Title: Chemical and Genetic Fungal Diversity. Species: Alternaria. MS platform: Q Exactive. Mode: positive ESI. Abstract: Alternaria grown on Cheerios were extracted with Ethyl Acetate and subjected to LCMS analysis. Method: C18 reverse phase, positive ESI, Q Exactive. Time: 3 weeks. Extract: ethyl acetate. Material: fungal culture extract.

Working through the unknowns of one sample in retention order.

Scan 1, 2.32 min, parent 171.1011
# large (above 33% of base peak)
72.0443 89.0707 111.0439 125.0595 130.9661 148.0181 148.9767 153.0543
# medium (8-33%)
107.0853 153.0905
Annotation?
Likely formula C9H14O3 ([M+H]+, ion C9H15O3+).

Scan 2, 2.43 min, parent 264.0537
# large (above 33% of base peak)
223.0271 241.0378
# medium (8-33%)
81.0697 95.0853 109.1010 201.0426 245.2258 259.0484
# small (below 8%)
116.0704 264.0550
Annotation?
Low-mass fragments fit 116.0704 C5H10NO2+, 109.1010 C8H13+, 95.0853 C7H11+, 81.0697 C6H9+.

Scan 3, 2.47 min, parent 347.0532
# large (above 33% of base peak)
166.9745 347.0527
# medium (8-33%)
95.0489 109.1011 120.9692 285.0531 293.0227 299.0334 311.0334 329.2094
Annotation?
Neutral losses: 2 H2O to 311.0334, 3 H2O to 293.0227. Low-mass fragments fit 109.1011 C8H13+, 95.0489 C6H7O+.
